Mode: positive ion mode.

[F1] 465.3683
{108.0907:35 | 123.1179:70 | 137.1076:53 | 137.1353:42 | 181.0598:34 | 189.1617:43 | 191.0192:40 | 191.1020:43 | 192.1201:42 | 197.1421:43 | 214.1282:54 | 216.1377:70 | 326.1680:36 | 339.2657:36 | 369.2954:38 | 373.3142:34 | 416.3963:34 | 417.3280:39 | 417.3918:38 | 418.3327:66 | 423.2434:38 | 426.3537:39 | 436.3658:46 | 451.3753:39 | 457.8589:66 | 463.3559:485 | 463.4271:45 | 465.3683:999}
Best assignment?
Fragments with one fitting formula: 137.1076 C8H13N2+. RT = 11.6 min

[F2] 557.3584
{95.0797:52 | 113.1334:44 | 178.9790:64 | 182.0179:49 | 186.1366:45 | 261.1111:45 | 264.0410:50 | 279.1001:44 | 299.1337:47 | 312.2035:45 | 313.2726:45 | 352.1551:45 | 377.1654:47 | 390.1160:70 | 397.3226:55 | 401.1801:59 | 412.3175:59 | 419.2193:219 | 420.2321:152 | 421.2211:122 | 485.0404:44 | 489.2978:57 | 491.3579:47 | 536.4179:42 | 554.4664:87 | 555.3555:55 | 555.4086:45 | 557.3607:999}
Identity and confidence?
Losses from the precursor: C5H8 to 489.2978. Fragments with one fitting formula: 113.1334 C8H17+. RT = 11.9 min

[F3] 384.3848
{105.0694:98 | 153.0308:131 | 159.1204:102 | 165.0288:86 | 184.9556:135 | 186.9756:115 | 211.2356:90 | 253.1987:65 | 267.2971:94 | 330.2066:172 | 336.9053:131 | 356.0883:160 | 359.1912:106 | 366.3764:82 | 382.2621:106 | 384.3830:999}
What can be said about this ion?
Tentative composition C24H50NO2+. This scan alone may not settle the call. RT = 11.9 min

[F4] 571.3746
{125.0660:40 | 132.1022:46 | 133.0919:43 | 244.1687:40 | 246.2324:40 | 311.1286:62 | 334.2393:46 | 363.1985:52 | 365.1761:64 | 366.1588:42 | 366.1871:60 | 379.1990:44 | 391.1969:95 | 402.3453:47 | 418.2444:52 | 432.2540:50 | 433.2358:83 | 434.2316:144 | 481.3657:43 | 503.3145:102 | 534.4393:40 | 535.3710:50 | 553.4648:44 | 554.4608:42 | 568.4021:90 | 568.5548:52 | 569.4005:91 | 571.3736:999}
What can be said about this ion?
Losses from the precursor: C5H8 to 503.3145. Fragments with one fitting formula: 132.1022 C6H14NO2+. RT = 12.1 min

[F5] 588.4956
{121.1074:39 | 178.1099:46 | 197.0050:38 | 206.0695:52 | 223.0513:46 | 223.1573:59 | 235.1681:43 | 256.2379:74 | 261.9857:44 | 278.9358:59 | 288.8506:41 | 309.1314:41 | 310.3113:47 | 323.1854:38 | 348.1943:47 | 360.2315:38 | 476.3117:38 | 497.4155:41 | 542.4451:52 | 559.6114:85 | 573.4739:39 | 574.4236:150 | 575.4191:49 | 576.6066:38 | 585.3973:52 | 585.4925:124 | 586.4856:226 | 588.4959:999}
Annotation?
Tentative composition C35H67NNaO4+. This ion alone may not settle the call. RT = 13.3 min

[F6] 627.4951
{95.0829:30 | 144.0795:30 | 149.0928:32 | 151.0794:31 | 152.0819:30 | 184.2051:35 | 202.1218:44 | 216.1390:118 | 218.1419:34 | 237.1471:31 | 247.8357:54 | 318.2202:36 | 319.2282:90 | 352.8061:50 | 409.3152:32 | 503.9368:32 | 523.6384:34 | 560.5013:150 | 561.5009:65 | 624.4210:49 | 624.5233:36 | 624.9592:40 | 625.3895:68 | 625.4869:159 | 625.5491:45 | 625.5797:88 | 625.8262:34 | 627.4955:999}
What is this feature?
Fragments with one fitting formula: 152.0819 C7H10N3O+. RT = 13.8 min

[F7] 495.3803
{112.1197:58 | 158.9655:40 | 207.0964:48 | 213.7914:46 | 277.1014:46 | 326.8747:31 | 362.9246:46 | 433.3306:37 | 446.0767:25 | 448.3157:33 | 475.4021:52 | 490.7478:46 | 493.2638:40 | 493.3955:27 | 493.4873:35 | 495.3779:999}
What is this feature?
Tentative composition C31H52NaO3+. This ion alone may not settle the call. RT = 14.0 min

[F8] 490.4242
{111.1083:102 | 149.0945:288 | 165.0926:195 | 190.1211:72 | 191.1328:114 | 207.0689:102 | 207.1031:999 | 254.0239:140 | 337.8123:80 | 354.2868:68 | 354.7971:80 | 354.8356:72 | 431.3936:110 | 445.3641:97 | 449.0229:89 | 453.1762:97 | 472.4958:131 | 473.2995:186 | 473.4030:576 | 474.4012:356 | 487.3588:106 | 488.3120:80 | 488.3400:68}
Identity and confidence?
Tentative composition C31H56NO3+. RT = 14.1 min

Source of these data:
Organism or sample type: Mus musculus
MS platform: maXis
Treatment: normal chow diet
Method: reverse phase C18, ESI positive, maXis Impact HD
Material: feces
Extract: ethanol-water (9:1)
Time: 2-3 months
Antibiotics: none
Strain: FVB
Health: TGFbrko
Title: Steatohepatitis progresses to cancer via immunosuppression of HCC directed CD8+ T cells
